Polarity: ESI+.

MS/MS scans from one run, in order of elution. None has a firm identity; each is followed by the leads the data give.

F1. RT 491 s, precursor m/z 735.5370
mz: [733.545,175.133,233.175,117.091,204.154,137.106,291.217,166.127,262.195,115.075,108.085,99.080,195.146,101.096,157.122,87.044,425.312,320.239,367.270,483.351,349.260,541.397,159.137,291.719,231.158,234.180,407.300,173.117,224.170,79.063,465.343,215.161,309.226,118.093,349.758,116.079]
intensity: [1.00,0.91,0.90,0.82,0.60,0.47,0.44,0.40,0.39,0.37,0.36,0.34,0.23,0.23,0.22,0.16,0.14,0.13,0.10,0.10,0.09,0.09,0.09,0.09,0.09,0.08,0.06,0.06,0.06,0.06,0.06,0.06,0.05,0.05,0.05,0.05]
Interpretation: Low-mass fragments fit 173.117 C9H17O3+, 159.137 C9H19O2+, 157.122 C9H17O2+, 117.091 C6H13O2+, 101.096 C6H13O+, 87.044 C4H7O2+. Formula: undetermined. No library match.

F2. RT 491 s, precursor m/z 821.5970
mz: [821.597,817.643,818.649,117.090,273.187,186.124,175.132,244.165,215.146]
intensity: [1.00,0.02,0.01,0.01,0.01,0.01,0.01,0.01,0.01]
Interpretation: Tentative composition C42H86NaO13+. This ion alone may not settle the call.

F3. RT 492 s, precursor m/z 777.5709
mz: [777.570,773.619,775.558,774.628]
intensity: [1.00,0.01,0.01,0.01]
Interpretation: Tentative composition C40H82NaO12+. This ion alone may not settle the call.

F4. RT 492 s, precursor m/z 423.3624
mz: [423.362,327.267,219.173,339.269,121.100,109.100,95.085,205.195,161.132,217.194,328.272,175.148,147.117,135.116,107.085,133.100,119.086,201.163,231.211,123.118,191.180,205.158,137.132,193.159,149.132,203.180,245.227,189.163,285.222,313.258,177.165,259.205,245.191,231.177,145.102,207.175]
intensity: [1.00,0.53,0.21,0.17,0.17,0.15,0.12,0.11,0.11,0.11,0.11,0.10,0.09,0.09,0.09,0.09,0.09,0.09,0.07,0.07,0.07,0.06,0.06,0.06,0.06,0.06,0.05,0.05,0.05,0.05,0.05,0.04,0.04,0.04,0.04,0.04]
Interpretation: C30H47O+; most likely C30H46O as [M+H]+. No structure assigned. Estimated probability 0.85.
Fragment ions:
  95.085 C7H11+
  107.085 C8H11+
  109.100 C8H13+
  119.086 C9H11+
  121.100 C9H13+
  133.100 C10H13+
  135.116 C10H15+
  137.132 C10H17+
  145.102 C11H13+
  147.117 C11H15+
  149.132 C11H17+
  161.132 C12H17+
  175.148 C13H19+
  189.163 C14H21+
  201.163 C15H21+
  205.158 C14H21O+
  205.195 C15H25+
  217.194 C16H25+
  219.173 C15H23O+
  231.211 C17H27+ loss of C13H20O
  259.205 C18H27O+ loss of C12H20
  327.267 C23H35O+ loss of C7H12
  423.362 C30H47O+ (precursor)

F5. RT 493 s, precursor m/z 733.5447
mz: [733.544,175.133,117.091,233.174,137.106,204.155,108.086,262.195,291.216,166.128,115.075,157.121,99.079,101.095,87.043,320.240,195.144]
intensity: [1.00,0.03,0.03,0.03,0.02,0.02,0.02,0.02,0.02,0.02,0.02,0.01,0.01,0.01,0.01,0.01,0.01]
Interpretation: C38H78NaO11+; most likely C38H78O11 as [M+Na]+. No structure assigned. This ion alone may not settle the call. Estimated probability 0.81.
Fragment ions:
  87.043 C4H7O2+
  101.095 C6H13O+
  115.075 C6H11O2+
  117.091 C6H13O2+
  157.121 C9H17O2+
  175.133 C9H19O3+
  233.174 C12H25O4+
  291.216 C15H31O5+
  733.544 C38H78NaO11+ (precursor)

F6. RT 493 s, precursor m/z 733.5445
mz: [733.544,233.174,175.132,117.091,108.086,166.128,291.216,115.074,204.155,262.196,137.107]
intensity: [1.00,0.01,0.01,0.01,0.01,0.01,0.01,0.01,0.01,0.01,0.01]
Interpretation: Tentatively CCCCCCCCCCCCCCCCCCOCCOCCOCCOCCOCCOCCOCCOCCOCCOCCO or a related isomer (C38H78O11, [M+Na]+). This ion alone may not settle the call. Estimated probability 0.50.
Fragment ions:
  115.074 C6H11O2+
  117.091 C6H13O2+
  175.132 C9H19O3+
  233.174 C12H25O4+
  291.216 C15H31O5+
  733.544 C38H78NaO11+ (precursor)

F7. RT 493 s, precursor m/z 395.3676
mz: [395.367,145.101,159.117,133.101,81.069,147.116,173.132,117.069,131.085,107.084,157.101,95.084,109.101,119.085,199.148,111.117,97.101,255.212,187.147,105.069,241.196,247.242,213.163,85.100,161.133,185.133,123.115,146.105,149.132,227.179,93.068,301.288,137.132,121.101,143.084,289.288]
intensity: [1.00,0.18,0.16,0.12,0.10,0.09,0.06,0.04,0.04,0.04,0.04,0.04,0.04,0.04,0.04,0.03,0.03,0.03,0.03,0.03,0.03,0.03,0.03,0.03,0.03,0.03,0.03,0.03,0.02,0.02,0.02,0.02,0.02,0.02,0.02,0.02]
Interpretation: Tentative composition C29H47+. Estimated probability 0.88.
Fragment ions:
  81.069 C6H9+
  85.100 C6H13+
  97.101 C7H13+
  105.069 C8H9+
  107.084 C8H11+
  109.101 C8H13+
  111.117 C8H15+
  117.069 C9H9+
  119.085 C9H11+
  121.101 C9H13+
  131.085 C10H11+
  133.101 C10H13+
  137.132 C10H17+
  143.084 C11H11+
  145.101 C11H13+
  147.116 C11H15+
  149.132 C11H17+
  157.101 C12H13+
  159.117 C12H15+
  161.133 C12H17+
  173.132 C13H17+
  185.133 C14H17+
  187.147 C14H19+
  199.148 C15H19+ loss of C14H28
  213.163 C16H21+ loss of C13H26
  227.179 C17H23+ loss of C12H24
  247.242 C18H31+ loss of C11H16
  289.288 C21H37+ loss of C8H10
  301.288 C22H37+ loss of C7H10
  395.367 C29H47+ (precursor)
Possible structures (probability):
  19% Ikshusterol, CCC(CCC(C)C1CCC2C3C(O)C=C4CC(O)CCC4(C)C3CCC12C)C(C)C as [M+H-2H2O]+
  4% Stigmast-4-ene-3,6-diol, CCC(CCC(C)C1CCC2C3CC(O)C4=CC(O)CCC4(C)C3CCC12C)C(C)C as [M+H-2H2O]+
  4% CCC(CCC(C)C1CCC2C3C=CC4=CC=CCC4(C)C3CCC12C)C(C)C as [M+H]+
  73% something else

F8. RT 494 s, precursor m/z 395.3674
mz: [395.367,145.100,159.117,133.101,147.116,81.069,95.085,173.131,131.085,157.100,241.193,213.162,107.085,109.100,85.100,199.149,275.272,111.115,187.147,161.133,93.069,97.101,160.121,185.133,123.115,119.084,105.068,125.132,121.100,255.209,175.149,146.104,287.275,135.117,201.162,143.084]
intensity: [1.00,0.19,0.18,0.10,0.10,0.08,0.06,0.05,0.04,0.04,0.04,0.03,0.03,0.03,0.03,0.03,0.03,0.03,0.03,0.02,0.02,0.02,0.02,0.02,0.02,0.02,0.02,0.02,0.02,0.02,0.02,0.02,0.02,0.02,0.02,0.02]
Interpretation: Tentative composition C29H47+. Estimated probability 0.88.
Fragment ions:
  81.069 C6H9+
  85.100 C6H13+
  93.069 C7H9+
  95.085 C7H11+
  97.101 C7H13+
  107.085 C8H11+
  109.100 C8H13+
  125.132 C9H17+
  131.085 C10H11+
  133.101 C10H13+
  135.117 C10H15+
  145.100 C11H13+
  147.116 C11H15+
  157.100 C12H13+
  159.117 C12H15+
  161.133 C12H17+
  173.131 C13H17+
  187.147 C14H19+
  201.162 C15H21+ loss of C14H26
  213.162 C16H21+ loss of C13H26
  275.272 C20H35+ loss of C9H12
  395.367 C29H47+ (precursor)
Possible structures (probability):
  19% Ikshusterol, CCC(CCC(C)C1CCC2C3C(O)C=C4CC(O)CCC4(C)C3CCC12C)C(C)C as [M+H-2H2O]+
  4% Stigmast-4-ene-3,6-diol, CCC(CCC(C)C1CCC2C3CC(O)C4=CC(O)CCC4(C)C3CCC12C)C(C)C as [M+H-2H2O]+
  4% CCC(CCC(C)C1CCC2C3C=CC4=CC=CCC4(C)C3CCC12C)C(C)C as [M+H]+
  73% something else

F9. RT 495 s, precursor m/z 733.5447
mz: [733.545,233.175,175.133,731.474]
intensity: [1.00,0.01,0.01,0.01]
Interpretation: Composition C38H78NaO11+; not identified further. This ion alone may not settle the call.

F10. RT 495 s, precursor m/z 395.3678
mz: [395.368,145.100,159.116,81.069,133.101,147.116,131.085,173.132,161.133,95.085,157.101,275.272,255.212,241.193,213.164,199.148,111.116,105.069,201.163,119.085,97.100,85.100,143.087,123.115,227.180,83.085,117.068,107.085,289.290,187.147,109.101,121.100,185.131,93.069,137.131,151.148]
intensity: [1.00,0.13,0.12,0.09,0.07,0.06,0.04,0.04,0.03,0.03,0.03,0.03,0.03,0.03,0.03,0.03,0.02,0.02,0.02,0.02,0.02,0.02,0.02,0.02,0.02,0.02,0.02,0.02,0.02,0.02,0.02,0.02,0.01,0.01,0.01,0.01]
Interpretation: Tentative composition C29H47+. Estimated probability 0.88.
Fragment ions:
  81.069 C6H9+
  83.085 C6H11+
  93.069 C7H9+
  95.085 C7H11+
  105.069 C8H9+
  107.085 C8H11+
  109.101 C8H13+
  111.116 C8H15+
  119.085 C9H11+
  121.100 C9H13+
  131.085 C10H11+
  133.101 C10H13+
  137.131 C10H17+
  145.100 C11H13+
  147.116 C11H15+
  151.148 C11H19+
  157.101 C12H13+
  159.116 C12H15+
  173.132 C13H17+
  187.147 C14H19+
  199.148 C15H19+ loss of C14H28
  201.163 C15H21+ loss of C14H26
  213.164 C16H21+ loss of C13H26
  241.193 C18H25+ loss of C11H22
  275.272 C20H35+ loss of C9H12
  395.368 C29H47+ (precursor)
Possible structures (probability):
  19% Ikshusterol, CCC(CCC(C)C1CCC2C3C(O)C=C4CC(O)CCC4(C)C3CCC12C)C(C)C as [M+H-2H2O]+
  4% Stigmast-4-ene-3,6-diol, CCC(CCC(C)C1CCC2C3CC(O)C4=CC(O)CCC4(C)C3CCC12C)C(C)C as [M+H-2H2O]+
  4% CCC(CCC(C)C1CCC2C3C=CC4=CC=CCC4(C)C3CCC12C)C(C)C as [M+H]+
  73% something else

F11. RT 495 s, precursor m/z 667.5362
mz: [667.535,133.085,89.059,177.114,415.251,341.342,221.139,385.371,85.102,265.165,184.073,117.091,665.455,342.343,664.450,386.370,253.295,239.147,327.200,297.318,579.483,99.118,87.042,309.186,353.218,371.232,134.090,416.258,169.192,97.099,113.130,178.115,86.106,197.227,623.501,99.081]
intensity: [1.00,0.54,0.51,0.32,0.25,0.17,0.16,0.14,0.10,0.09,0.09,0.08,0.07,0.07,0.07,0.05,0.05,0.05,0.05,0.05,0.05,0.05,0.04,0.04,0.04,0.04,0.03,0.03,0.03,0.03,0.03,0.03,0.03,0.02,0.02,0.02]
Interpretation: Tentatively CCCCCCCCCCCCCCCCCCOCCOCCOCCOCCOCCOCCOCCOCCOCCO or a related isomer (C36H74O10, [M+H]+). Estimated probability 0.51.
Fragment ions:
  85.102 C6H13+
  99.081 C6H11O+
  117.091 C6H13O2+
  197.227 C14H29+
  239.147 C10H23O6+
  265.165 C12H25O6+
  327.200 C14H31O8+
  341.342 C22H45O2+
  415.251 C18H39O10+
  579.483 C32H67O8+ loss of C4H8O2
  667.535 C36H75O10+ (precursor)
Possible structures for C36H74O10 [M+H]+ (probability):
  40% CCCCCCCCCCCCCCCCCCOCCOCCOCCOCCOCCOCCOCCOCCOCCO
  60% something else

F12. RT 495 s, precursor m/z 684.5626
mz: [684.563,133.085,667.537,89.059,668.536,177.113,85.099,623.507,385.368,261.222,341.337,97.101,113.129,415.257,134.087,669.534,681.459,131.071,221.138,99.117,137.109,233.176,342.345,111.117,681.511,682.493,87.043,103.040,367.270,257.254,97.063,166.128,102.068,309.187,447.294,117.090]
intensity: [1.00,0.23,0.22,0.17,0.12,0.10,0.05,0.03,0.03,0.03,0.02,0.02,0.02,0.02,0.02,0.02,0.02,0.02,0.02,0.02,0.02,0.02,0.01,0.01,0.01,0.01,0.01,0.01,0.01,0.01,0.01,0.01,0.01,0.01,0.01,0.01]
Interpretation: Composition C36H78NO10+; not identified further. A better scan would help confirm this.

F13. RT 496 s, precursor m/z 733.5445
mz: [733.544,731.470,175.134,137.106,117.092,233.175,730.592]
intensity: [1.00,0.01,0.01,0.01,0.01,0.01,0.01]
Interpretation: Composition C38H78NaO11+; not identified further. This ion alone may not settle the call.

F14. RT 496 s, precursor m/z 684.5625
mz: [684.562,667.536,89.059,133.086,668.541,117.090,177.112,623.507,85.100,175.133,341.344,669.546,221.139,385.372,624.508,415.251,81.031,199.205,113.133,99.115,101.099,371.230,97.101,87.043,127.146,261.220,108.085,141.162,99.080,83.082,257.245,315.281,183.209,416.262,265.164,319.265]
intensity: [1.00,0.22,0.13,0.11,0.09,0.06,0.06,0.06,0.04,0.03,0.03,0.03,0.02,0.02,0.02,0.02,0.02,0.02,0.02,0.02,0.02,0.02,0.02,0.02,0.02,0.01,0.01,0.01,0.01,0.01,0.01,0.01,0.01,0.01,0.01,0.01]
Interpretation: Tentatively CCCCCCCCCCCCCCCCCCOCCOCCOCCOCCOCCOCCOCCOCCOCCO or a related isomer (C36H74O10, [M+NH4]+). Estimated probability 0.51.
Fragment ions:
  85.100 C6H13+
  87.043 C4H7O2+
  97.101 C7H13+
  99.080 C6H11O+
  113.133 C8H17+
  117.090 C6H13O2+
  141.162 C10H21+
  175.133 C9H19O3+
  183.209 C13H27+
  199.205 C13H27O+
  261.220 C18H29O+
  265.164 C12H25O6+
  415.251 C18H39O10+
  623.507 C34H71O9+ loss of C2H7NO
  667.536 C36H75O10+ loss of NH3
  684.562 C36H78NO10+ (precursor)
Possible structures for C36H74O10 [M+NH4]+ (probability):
  41% CCCCCCCCCCCCCCCCCCOCCOCCOCCOCCOCCOCCOCCOCCOCCO
  59% something else

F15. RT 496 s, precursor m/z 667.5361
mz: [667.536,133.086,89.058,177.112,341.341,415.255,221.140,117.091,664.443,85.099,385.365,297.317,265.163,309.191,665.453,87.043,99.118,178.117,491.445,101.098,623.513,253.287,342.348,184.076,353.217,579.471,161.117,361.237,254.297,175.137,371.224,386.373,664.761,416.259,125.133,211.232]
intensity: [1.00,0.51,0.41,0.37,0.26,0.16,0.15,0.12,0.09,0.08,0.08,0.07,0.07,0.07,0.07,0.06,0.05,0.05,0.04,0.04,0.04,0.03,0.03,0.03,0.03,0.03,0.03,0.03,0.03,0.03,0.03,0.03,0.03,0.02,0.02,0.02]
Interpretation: Tentatively CCCCCCCCCCCCCCCCCCOCCOCCOCCOCCOCCOCCOCCOCCOCCO or a related isomer (C36H74O10, [M+H]+). Estimated probability 0.50.
Fragment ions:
  117.091 C6H13O2+
  125.133 C9H17+
  161.117 C8H17O3+
  265.163 C12H25O6+
  309.191 C14H29O7+
  341.341 C22H45O2+
  353.217 C16H33O8+
  361.237 C22H33O4+
  385.365 C24H49O3+
  667.536 C36H75O10+ (precursor)
Possible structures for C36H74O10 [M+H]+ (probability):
  40% CCCCCCCCCCCCCCCCCCOCCOCCOCCOCCOCCOCCOCCOCCOCCO
  60% something else

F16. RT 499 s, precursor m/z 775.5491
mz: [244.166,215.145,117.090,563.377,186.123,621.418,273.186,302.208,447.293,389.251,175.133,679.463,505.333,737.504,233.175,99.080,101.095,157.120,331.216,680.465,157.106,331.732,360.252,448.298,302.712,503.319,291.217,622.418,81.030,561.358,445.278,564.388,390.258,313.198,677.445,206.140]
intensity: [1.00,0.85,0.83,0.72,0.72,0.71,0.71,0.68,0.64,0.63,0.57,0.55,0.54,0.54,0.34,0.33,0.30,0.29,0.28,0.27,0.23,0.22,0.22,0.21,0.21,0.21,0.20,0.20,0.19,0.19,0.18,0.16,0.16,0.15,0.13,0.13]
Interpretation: Low-mass fragments fit 99.080 C6H11O+. Formula: undetermined. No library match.
